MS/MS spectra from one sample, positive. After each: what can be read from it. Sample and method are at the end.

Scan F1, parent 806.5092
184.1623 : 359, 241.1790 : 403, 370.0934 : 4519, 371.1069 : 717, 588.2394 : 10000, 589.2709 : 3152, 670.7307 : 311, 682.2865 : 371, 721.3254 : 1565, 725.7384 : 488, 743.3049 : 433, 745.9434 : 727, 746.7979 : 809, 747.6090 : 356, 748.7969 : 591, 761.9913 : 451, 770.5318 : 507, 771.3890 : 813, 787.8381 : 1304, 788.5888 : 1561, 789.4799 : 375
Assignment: Tentative composition C48H69N3NaO6+. This scan alone may not settle the call. Some main peaks are unassigned, so the spectrum may be mixed. Observed at 853 s.

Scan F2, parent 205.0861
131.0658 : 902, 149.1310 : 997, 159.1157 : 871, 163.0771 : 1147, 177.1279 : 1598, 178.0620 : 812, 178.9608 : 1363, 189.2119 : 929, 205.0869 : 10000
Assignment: Tentative composition C12H13O3+. This scan alone may not settle the call. Observed at 872 s.

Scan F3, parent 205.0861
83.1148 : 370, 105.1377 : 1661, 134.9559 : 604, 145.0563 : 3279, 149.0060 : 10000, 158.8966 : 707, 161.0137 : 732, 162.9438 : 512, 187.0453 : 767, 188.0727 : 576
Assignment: Tentative composition C12H13O3+. This scan alone may not settle the call. Some main peaks are unassigned, so the spectrum may be mixed. Observed at 861 s.

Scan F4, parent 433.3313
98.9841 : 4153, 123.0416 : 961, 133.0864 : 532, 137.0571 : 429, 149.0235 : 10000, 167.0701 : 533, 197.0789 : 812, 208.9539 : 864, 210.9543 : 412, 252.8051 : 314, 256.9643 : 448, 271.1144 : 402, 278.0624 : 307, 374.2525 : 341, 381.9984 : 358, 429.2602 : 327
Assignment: Tentative composition C27H45O4+. Observed at 864 s.
Candidates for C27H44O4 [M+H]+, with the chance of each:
- 2-O-decyl 1-O-nonyl benzene-1,2-dicarboxylate, CCCCCCCCCCOC(=O)c1ccccc1C(=O)OCCCCCCCCC: 16%
- other: 84%
Assigned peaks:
- m/z 149.0235 C8H5O3+
- m/z 167.0701 C9H11O3+

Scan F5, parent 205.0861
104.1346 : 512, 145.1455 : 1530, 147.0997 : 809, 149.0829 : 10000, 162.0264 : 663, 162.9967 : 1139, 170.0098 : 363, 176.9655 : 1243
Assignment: Tentative composition C12H13O3+. This scan alone may not settle the call. Some main peaks are unassigned, so the spectrum may be mixed. Observed at 874 s.

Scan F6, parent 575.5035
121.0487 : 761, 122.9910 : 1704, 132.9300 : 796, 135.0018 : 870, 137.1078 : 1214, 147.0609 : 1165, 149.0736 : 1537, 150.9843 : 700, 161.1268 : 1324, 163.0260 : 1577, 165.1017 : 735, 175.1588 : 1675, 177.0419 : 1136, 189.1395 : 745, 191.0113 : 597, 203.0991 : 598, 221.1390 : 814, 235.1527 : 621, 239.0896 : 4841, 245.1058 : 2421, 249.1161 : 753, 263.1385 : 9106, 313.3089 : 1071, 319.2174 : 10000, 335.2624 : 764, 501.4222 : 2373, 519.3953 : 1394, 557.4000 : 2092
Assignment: The ion is C37H67O4+. This scan alone may not settle the call. Some main peaks are unassigned, so the spectrum may be mixed. Observed at 893 s.

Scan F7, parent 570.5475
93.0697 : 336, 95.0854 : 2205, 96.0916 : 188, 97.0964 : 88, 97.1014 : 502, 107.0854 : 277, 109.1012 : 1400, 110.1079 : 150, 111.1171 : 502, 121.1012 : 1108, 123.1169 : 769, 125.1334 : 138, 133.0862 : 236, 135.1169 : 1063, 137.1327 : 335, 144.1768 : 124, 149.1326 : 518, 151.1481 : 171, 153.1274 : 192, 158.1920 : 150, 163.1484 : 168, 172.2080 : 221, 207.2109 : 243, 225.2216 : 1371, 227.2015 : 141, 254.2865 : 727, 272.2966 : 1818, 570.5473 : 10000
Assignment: Low-mass fragments fit 163.1484 C12H19+, 153.1274 C10H17O+, 151.1481 C11H19+, 149.1326 C11H17+, 137.1327 C10H17+, 135.1169 C10H15+, 133.0862 C6H13O3+, 123.1169 C9H15+, 121.1012 C9H13+, 111.1171 C8H15+, 109.1012 C8H13+, 107.0854 C8H11+, 97.1014 C7H13+, 95.0854 C7H11+, 93.0697 C7H9+. Observed at 910 s.

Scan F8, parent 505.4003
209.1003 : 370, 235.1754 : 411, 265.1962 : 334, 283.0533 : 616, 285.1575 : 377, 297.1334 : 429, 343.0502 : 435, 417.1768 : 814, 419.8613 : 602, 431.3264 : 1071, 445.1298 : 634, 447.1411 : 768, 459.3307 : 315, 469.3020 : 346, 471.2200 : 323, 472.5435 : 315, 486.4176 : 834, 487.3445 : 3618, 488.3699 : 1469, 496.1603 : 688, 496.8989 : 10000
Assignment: Tentative composition C30H53N2O4+. This scan alone may not settle the call. Some main peaks are unassigned, so the spectrum may be mixed. Observed at 909 s.

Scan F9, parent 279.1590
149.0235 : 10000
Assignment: Ion C16H23O4+, likely [M+H]+ of C16H22O4; structure open. Class: Benzene and substituted derivatives. Observed at 902 s.
Candidates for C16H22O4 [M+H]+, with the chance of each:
- Dibutyl phthalate, CCCCOC(=O)c1ccccc1C(=O)OCCCC: 32%
- Diisobutyl phthalate, CC(C)COC(=O)c1ccccc1C(=O)OCC(C)C: 5%
- Octyl hydrogen phthalate, CCCCCCCCOC(=O)c1ccccc1C(=O)O: 4%
- other: 59%
Assigned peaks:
- m/z 149.0235 C8H5O3+

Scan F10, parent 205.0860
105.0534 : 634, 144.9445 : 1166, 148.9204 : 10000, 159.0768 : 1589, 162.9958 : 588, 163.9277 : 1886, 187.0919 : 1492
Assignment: Tentative composition C12H13O3+. This scan alone may not settle the call. Some main peaks are unassigned, so the spectrum may be mixed. Observed at 888 s.

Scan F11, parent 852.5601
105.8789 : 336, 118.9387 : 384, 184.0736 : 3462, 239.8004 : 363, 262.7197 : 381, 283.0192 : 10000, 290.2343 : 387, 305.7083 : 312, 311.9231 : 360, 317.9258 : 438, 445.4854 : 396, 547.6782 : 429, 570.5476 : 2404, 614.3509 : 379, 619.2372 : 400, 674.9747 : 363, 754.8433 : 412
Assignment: Tentative composition C43H83NO13P+. This ion alone may not settle the call. Observed at 898 s.

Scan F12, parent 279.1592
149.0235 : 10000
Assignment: Ion C16H23O4+, likely [M+H]+ of C16H22O4; structure open. Class: Benzene and substituted derivatives. Observed at 854 s.
Candidates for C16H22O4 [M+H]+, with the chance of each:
- Dibutyl phthalate, CCCCOC(=O)c1ccccc1C(=O)OCCCC: 27%
- Diisobutyl phthalate, CC(C)COC(=O)c1ccccc1C(=O)OCC(C)C: 8%
- Octyl hydrogen phthalate, CCCCCCCCOC(=O)c1ccccc1C(=O)O: 7%
- other: 58%
Assigned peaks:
- m/z 149.0235 C8H5O3+

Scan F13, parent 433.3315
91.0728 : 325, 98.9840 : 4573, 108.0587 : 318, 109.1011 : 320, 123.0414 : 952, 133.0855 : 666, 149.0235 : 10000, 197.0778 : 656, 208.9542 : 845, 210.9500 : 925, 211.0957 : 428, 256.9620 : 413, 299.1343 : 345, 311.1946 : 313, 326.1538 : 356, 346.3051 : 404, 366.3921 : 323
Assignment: Tentative composition C27H45O4+. Observed at 875 s.
Candidates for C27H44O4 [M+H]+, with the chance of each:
- 2-O-decyl 1-O-nonyl benzene-1,2-dicarboxylate, CCCCCCCCCCOC(=O)c1ccccc1C(=O)OCCCCCCCCC: 16%
- other: 84%
Assigned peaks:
- m/z 149.0235 C8H5O3+
- m/z 211.0957 C11H15O4+

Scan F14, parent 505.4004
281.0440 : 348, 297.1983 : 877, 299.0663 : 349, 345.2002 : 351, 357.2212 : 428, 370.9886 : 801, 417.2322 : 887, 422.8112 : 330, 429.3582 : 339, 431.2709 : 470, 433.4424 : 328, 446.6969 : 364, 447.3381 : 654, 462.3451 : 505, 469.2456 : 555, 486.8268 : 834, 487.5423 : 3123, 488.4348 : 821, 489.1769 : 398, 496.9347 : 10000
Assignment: Tentative composition C30H53N2O4+. This scan alone may not settle the call. Some main peaks are unassigned, so the spectrum may be mixed. Observed at 887 s.

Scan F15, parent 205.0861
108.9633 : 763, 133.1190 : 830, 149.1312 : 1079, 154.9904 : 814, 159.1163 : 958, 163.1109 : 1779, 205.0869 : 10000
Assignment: Tentative composition C12H13O3+. This scan alone may not settle the call. Observed at 860 s.

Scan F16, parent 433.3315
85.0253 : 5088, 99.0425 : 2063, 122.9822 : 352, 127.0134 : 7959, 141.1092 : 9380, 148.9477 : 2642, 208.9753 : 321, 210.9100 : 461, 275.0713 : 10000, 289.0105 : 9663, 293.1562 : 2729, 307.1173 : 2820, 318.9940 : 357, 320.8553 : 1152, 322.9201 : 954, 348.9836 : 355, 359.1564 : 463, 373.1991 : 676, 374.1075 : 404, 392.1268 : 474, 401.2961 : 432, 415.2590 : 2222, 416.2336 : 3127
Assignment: Tentative composition C27H45O4+. This scan alone may not settle the call. Some main peaks are unassigned, so the spectrum may be mixed. Observed at 876 s.

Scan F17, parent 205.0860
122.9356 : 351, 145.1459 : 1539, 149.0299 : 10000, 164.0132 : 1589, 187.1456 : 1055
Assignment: Tentative composition C12H13O3+. This scan alone may not settle the call. Some main peaks are unassigned, so the spectrum may be mixed. Observed at 900 s.

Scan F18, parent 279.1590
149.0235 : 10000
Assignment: [M+H]+ of C16H22O4; a weak lead is Dibutyl phthalate, CCCCOC(=O)c1ccccc1C(=O)OCCCC or something close to it. Class: Benzene and substituted derivatives. Observed at 846 s.
Candidates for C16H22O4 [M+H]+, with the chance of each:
- Dibutyl phthalate, CCCCOC(=O)c1ccccc1C(=O)OCCCC: 52%
- Diisobutyl phthalate, CC(C)COC(=O)c1ccccc1C(=O)OCC(C)C: 7%
- MEHP, CCCCC(CC)COC(=O)c1ccccc1C(=O)O: 5%
- other: 36%
Assigned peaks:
- m/z 149.0235 C8H5O3+

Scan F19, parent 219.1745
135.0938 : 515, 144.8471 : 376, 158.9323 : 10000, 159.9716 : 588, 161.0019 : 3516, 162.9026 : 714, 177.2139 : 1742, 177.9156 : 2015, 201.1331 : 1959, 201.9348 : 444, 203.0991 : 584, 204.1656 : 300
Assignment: Tentative composition C15H23O+. This scan alone may not settle the call. Some main peaks are unassigned, so the spectrum may be mixed. Observed at 852 s.

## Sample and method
Sample origin: Homo sapiens
MS platform: LTQ Velos ETD
Material: blood plasma
Clinical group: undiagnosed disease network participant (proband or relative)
Method: LC-MS/MS lipidomics, positive mode
Dataset: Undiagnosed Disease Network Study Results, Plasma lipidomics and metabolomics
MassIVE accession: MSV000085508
